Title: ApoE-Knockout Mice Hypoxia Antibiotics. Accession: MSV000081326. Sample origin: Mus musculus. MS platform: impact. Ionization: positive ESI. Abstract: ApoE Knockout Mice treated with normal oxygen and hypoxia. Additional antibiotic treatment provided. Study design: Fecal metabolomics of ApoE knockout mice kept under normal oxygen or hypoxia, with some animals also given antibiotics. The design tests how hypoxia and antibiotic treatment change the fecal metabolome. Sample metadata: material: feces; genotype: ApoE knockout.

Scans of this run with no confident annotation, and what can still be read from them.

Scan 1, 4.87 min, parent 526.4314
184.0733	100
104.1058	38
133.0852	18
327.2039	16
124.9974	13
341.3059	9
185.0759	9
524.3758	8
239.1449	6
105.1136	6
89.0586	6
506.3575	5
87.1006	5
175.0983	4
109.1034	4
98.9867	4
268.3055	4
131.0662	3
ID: Fragments with one fitting formula: 105.1136 C3H13N4+, 104.1058 C5H14NO+, 89.0586 C4H9O2+.

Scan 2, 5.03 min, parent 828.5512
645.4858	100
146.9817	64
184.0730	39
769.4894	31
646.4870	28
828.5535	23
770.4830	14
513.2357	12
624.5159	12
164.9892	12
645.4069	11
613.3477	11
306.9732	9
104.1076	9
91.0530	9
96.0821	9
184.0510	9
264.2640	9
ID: Tentatively the lipid PC 38:6 (C46H80NO8P, [M+Na]+). (p = 0.65).
Peaks: 91.0530 C7H7+ | 146.9817 C2H5NaO4P+ | 264.2640 C16H35NNa+ | 513.2357 C27H39NaO6P+ | 613.3477 C33H53NNaO6P+• | 770.4830 C43H72NaO8P+• | 828.5535 C46H80NNaO8P+ (precursor)

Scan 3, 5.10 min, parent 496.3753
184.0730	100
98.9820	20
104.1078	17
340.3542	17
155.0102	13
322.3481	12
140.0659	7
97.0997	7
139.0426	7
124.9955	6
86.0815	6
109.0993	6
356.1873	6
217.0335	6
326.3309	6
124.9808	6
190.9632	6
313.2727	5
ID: Ion C25H55NO6P+, likely [M+H]+ of C25H54NO6P; structure open. (p = 0.91).
Peaks: 155.0102 C3H8O5P+ | 184.0730 C5H15NO4P+ | 313.2727 C19H37O3+
Ranked candidates for C25H54NO6P [M+H]+: 1-O-hexadecyl-2-C-methyl-3-phosphatidylcholine, CCCCCCCCCCCCCCCCOCC(C)(O)COP(=O)([O-])OCC[N+](C)(C)C: 0.30 | 1-O-Hexadecyl-2-O-methyl-rac-glycero-3-phosphocholine, CCCCCCCCCCCCCCCCOCC(COP(=O)([O-])OCC[N+](C)(C)C)OC: 0.05 | something else: 0.65

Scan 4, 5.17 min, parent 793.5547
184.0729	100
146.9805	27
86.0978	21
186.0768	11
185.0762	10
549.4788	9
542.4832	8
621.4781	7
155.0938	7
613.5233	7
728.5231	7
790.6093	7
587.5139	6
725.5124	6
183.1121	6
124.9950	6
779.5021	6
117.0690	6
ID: Fragments with one fitting formula: 117.0690 C9H9+.

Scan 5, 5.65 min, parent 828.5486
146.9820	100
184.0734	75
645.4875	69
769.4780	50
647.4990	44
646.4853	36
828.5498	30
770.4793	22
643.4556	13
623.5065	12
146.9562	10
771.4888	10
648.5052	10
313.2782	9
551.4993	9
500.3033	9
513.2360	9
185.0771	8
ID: Probably PC 38:6, C46H80NO8P, as [M+Na]+. (p = 0.76).
Peaks: 146.9820 C2H5NaO4P+ | 513.2360 C27H39NaO6P+ | 645.4875 C43H65O4+ | 769.4780 C43H71NaO8P+ (C3H9N lost) | 771.4888 C43H73NaO8P+ (C3H7N lost) | 828.5498 C46H80NNaO8P+ (precursor)

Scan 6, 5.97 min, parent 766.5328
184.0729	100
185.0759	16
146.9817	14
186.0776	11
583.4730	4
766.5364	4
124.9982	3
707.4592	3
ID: Ion C43H77NO8P+, likely [M+H]+ of C43H76NO8P; structure open. Class: Glycerophospholipids. (p = 0.74).
Peaks: 184.0729 C5H15NO4P+ | 766.5364 C43H77NO8P+ (precursor)

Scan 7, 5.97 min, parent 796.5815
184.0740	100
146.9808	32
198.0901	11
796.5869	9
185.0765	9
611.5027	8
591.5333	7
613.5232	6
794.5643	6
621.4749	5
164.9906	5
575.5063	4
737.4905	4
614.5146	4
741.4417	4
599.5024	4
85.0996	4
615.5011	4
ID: Ion formula probably C45H83NO8P+.
Peaks: 184.0740 C12H10NO+ | 198.0901 C13H12NO+ | 591.5333 C38H71O4+ | 599.5024 C39H67O4+ | 611.5027 C40H67O4+ | 614.5146 C39H68NO4+ | 796.5869 C45H83NO8P+ (precursor)

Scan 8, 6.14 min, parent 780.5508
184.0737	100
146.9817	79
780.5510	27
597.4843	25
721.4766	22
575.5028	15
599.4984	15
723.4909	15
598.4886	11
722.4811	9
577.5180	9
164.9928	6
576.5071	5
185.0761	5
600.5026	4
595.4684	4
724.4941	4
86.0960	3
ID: Ion formula C42H80NNaO8P+; adduct and structure open. Class: Glycerophospholipids. (p = 0.98).
Peaks: 146.9817 C2H5NaO4P+ | 575.5028 C37H67O4+ | 577.5180 C37H69O4+ | 721.4766 C39H71NaO8P+ (C3H9N lost) | 723.4909 C39H73NaO8P+ (C3H7N lost) | 780.5510 C42H80NNaO8P+ (precursor)

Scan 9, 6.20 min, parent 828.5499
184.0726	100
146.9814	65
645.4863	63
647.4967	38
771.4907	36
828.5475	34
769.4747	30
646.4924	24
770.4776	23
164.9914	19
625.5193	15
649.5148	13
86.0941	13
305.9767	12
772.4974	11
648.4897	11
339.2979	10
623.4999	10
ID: Ion formula probably C46H80NNaO8P+. Class: Glycerophospholipids. (p = 0.76).
Peaks: 146.9814 C2H5NaO4P+ | 164.9914 C2H7NaO5P+ | 305.9767 C10H6NNaO7P+ | 645.4863 C43H65O4+ | 648.4897 C33H72NNaO7P+ | 769.4747 C43H71NaO8P+ (C3H9N lost) | 771.4907 C43H73NaO8P+ (C3H7N lost) | 828.5475 C46H80NNaO8P+ (precursor)

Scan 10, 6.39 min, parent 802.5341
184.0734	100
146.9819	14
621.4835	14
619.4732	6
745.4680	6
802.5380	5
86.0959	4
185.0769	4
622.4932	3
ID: Ion formula probably C44H78NNaO8P+. Another ion of the same compound would help confirm this. (p = 0.63).
Peaks: 86.0959 C5H12N+ | 146.9819 C2H5NaO4P+ | 802.5380 C44H78NNaO8P+ (precursor)

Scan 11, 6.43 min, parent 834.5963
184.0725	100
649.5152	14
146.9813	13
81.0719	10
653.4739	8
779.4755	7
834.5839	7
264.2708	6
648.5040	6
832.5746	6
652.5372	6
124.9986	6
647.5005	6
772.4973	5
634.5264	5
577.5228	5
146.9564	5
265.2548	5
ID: Probably PC 40:6, C48H84NO8P, as [M+H]+. (p = 0.87).
Peaks: 124.9986 C2H6O4P+ | 184.0725 C5H15NO4P+ | 647.5005 C36H72O7P+

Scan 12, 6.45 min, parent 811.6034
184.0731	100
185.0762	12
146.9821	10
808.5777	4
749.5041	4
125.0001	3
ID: Probably PC 38:4, C46H84NO8P, as [M+H]+. The selected precursor is its M+1 isotope peak. (p = 0.76)

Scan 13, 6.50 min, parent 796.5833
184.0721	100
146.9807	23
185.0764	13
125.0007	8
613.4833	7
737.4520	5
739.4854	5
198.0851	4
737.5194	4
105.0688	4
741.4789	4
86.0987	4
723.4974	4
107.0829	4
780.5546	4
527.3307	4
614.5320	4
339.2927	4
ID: Ion formula probably C45H83NO8P+.
Peaks: 105.0688 C8H9+ | 184.0721 C5H15NO4P+

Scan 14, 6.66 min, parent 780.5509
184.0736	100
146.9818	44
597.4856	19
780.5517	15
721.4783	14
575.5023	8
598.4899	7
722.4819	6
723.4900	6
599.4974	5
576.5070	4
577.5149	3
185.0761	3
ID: Ion formula probably C42H80NNaO8P+.

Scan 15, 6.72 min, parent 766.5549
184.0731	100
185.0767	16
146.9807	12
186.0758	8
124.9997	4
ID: Ion C40H81NO10P+, likely [M+H]+ of C40H80NO10P; structure open. Class: Glycerophospholipids. (p = 0.84).
Peaks: 184.0731 C5H15NO4P+

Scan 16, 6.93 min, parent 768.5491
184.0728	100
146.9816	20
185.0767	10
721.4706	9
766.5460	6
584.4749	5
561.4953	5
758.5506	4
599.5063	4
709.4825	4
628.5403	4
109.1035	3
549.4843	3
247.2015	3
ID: Ion formula probably C43H79NO8P+.
Peaks: 184.0728 C5H15NO4P+

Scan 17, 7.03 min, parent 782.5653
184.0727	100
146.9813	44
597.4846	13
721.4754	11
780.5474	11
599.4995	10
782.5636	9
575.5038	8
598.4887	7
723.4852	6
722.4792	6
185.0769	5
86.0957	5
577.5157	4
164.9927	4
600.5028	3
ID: Ion formula probably C42H82NNaO8P+. Class: Glycerophospholipids. (p = 0.86).
Peaks: 86.0957 C5H12N+ | 146.9813 C2H5NaO4P+ | 598.4887 C33H70NNaO4P+ | 782.5636 C42H82NNaO8P+ (precursor)

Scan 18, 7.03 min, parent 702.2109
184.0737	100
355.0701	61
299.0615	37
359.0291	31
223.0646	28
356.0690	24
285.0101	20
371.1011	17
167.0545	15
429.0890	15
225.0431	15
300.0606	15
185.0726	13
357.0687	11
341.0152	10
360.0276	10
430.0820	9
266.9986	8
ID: Reads as siloxane background ion. (p = 0.95)

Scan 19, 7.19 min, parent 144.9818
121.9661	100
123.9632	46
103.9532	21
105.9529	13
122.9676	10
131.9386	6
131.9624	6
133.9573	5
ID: Reads as inorganic or metal-containing ion. (p = 0.80)

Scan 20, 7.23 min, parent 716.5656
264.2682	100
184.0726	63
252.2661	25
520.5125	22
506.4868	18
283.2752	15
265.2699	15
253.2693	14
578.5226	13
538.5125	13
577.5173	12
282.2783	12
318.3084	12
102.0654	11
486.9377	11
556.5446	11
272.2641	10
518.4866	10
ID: Fragments with one fitting formula: 102.0654 C3H8N3O+.

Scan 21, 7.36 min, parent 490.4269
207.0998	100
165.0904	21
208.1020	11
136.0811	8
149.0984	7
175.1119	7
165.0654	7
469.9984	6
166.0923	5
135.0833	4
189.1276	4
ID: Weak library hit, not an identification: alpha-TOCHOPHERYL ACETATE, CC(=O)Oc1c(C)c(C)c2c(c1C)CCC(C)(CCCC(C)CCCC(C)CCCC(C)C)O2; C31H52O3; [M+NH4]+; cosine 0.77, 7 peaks. Formula candidates: C31H56NO3+, score 0.23.

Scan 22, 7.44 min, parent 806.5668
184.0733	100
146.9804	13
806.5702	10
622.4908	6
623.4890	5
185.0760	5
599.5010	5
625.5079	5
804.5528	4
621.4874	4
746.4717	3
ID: Ion C46H81NO8P+, likely [M+H]+ of C46H80NO8P; structure open. Class: Glycerophospholipids. (p = 0.89).
Peaks: 184.0733 C5H15NO4P+ | 599.5010 C39H67O4+ | 806.5702 C46H81NO8P+ (precursor)

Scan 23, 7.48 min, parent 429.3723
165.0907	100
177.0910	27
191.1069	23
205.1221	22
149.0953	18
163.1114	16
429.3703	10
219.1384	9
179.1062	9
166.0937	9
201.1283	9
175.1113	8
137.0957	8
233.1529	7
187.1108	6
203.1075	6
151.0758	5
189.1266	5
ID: Ion C29H49O2+, likely [M+H]+ of C29H48O2; structure open. (p = 0.71).
Peaks: 137.0957 C9H13O+ | 149.0953 C10H13O+ | 163.1114 C11H15O+ | 165.0907 C10H13O2+ | 175.1113 C12H15O+ | 177.0910 C11H13O2+ | 179.1062 C11H15O2+ | 187.1108 C13H15O+ | 189.1266 C13H17O+ | 205.1221 C13H17O2+ | 233.1529 C15H21O2+ | 429.3703 C29H49O2+ (precursor)
Ranked candidates for C29H48O2 [M+H]+: C=C(C)CCCC(C)CCCC(C)CCCC1(C)CCc2c(C)c(O)c(C)c(C)c2O1: 0.30 | C=C(C)C(CCC(C)CCCC(C)C)CCC1(C)CCc2c(C)c(O)c(C)c(C)c2O1: 0.03 | something else: 0.67

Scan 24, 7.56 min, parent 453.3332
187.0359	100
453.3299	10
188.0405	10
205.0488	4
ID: Ion formula probably C28H46NaO3+. (p = 0.58).
Peaks: 187.0359 C9H8NaO3+ | 453.3299 C28H46NaO3+ (precursor)
Ranked candidates for C28H46O3 [M+Na]+: Cc1c(O)cc2c(c1C=O)OC(C)(CCCC(C)CCCC(C)CCCC(C)C)CC2: 0.11 | Cc1cc(O)c(C=O)c2c1OC(C)(CCCC(C)CCCC(C)CCCC(C)C)CC2: 0.10 | CC(=O)c1c(O)ccc2c1OC(C)(CCCC(C)CCCC(C)CCCC(C)C)CC2: 0.06 | CC(=O)c1cc2c(cc1O)OC(C)(CCCC(C)CCCC(C)CCCC(C)C)CC2: 0.04 | something else: 0.69

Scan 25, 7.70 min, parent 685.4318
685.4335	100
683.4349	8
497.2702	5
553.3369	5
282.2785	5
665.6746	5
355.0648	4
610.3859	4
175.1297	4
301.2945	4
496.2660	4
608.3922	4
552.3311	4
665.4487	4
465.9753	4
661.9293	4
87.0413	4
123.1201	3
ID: Ion formula probably C42H63NaO4P+. Another ion of the same compound would help confirm this.
